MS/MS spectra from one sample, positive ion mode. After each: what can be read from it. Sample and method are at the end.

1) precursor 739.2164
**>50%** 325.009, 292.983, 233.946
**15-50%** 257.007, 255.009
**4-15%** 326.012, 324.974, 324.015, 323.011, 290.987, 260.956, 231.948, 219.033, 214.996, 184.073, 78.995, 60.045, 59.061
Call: Small ions: 60.045 C2H6NO+, 59.061 C2H7N2+. Observed at 125 s.

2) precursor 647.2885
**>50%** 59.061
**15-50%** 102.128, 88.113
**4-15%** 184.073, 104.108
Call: Small ions: 104.108 C5H14NO+, 102.128 C6H16N+, 88.113 C5H14N+, 59.061 C2H7N2+. Observed at 152 s.

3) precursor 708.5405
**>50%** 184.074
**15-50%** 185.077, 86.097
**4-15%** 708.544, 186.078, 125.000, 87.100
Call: A weak lead: PC 30:0, C38H76NO8P, [M+H]+. The selected precursor is its M+2 isotope peak. Confidence 0.54. Observed at 733 s.

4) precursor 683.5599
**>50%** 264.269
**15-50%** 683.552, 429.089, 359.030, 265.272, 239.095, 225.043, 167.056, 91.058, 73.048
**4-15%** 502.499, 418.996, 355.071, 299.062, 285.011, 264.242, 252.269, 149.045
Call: Ion formula probably C40H76NO7+. The selected precursor is its M+1 isotope peak. Observed at 748 s.

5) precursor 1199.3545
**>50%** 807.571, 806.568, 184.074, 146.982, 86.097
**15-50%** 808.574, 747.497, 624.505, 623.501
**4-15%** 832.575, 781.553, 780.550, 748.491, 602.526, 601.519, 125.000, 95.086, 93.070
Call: Small ions: 95.086 C7H11+, 93.070 C7H9+, 86.097 C5H12N+. Observed at 759 s.

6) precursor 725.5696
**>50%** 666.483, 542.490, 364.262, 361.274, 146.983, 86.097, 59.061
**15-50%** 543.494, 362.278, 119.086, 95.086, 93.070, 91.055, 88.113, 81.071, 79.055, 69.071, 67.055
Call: Small ions: 93.070 C7H9+, 88.113 C5H14N+, 86.097 C5H12N+, 81.071 C6H9+, 79.055 C6H7+, 69.071 C5H9+, 67.055 C5H7+, 59.061 C2H7N2+. Possible markers: 86.097 (leucine or isoleucine immonium). Observed at 760 s.

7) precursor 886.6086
**>50%** 184.074
**15-50%** 818.603, 86.097 [C5H12N+]
**4-15%** 886.619 [precursor], 819.600, 185.078, 146.982, 125.000, 91.929
Call: A weak lead: PC O-42:6, C50H90NO7P, [M+K]+. Another ion of the same compound would help confirm this. Confidence 0.69. Observed at 799 s.

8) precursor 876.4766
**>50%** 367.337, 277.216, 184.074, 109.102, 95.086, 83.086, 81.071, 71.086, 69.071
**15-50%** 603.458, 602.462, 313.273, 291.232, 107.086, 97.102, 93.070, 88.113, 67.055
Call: Small ions: 109.102 C8H13+, 107.086 C8H11+, 97.102 C7H13+, 95.086 C7H11+, 93.070 C7H9+, 88.113 C5H14N+, 83.086 C6H11+, 81.071 C6H9+, 71.086 C5H11+, 69.071 C5H9+, 67.055 C5H7+. Observed at 909 s.

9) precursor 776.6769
**>50%** 575.504 [C37H67O4+]
**15-50%** 576.507, 503.411 [C32H55O4+], 479.411 [C30H55O4+], 109.102 [C8H13+], 95.086 [C7H11+], 83.086 [C6H11+], 81.071 [C6H9+], 71.086 [C5H11+], 69.071 [C5H9+], 67.055 [C5H7+], 57.071 [C4H9+]
**4-15%** 123.117 [C9H15+], 97.102 [C7H13+], 93.071 [C7H9+], 85.102 [C6H13+], 79.055 [C6H7+], 55.055 [C4H7+]
Call: Ion formula probably C48H90NO6+. Confidence 0.87. Observed at 927 s.

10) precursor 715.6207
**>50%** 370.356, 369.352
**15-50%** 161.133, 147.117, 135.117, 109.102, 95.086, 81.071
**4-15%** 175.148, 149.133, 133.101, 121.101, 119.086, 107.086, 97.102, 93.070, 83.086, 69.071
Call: A weak lead: CE 22:6, C49H76O2, [M+NH4]+. The selected precursor is its M+1 isotope peak. Confidence 0.60. Observed at 991 s.

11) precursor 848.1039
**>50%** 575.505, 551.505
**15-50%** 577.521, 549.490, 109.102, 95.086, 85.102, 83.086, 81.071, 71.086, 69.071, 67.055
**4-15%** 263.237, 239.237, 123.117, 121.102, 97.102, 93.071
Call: Small ions: 109.102 C8H13+, 97.102 C7H13+, 95.086 C7H11+, 93.071 C7H9+, 85.102 C6H13+, 83.086 C6H11+, 81.071 C6H9+, 71.086 C5H11+, 69.071 C5H9+, 67.055 C5H7+. Observed at 993 s.

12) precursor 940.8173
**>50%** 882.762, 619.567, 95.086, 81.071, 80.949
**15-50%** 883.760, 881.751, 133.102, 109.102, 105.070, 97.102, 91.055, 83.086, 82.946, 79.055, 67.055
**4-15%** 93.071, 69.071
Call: Mass differences fit C3H9N to 881.751. Small ions: 97.102 C7H13+, 95.086 C7H11+, 93.071 C7H9+, 91.055 C7H7+, 83.086 C6H11+, 81.071 C6H9+, 79.055 C6H7+, 69.071 C5H9+, 67.055 C5H7+. Possible markers: 91.055 (benzyl or tropylium). Observed at 1012 s.

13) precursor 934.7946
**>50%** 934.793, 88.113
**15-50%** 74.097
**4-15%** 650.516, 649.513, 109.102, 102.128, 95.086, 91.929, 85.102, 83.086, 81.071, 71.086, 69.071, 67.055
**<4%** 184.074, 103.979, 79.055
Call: Ion formula probably C59H106NaO6+. The selected precursor is its M+1 isotope peak. Observed at 1021 s.

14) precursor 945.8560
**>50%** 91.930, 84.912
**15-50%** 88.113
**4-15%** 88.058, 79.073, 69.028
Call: Ion formula probably C59H113N2O6+. Another ion of the same compound would help confirm this. Some main peaks are unassigned, so the spectrum may be mixed. Observed at 1025 s.

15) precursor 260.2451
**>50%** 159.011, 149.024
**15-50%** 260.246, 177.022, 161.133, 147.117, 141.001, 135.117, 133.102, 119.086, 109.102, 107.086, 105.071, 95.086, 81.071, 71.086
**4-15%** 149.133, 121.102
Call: Unknown. Observed at 1042 s.

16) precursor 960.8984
**>50%** 687.630 [C45H83O4+], 661.615 [C43H81O4+], 577.520 [C37H69O4+], 88.113
**15-50%** 688.627 [C44H82NO4+], 662.618, 603.536 [C39H71O4+], 109.102 [C8H13+], 102.129, 97.102 [C7H13+], 95.086 [C7H11+], 91.930, 83.086 [C6H11+], 81.071 [C6H9+], 71.086 [C5H11+], 69.071 [C5H9+], 67.055 [C5H7+]
**4-15%** 121.101 [C9H13+]
Call: Composition C61H118NO6+; not identified further. Class: Glycerolipids. This scan alone may not settle the call. Confidence 0.97. Observed at 1054 s.

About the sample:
Sample origin: Homo sapiens
Acquired on: Q-Exactive
Preparation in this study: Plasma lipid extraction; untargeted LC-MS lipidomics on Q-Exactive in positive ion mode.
Method: positive mode LC-MS, Q-Exactive
Clinical group: normal control
Material: plasma
Data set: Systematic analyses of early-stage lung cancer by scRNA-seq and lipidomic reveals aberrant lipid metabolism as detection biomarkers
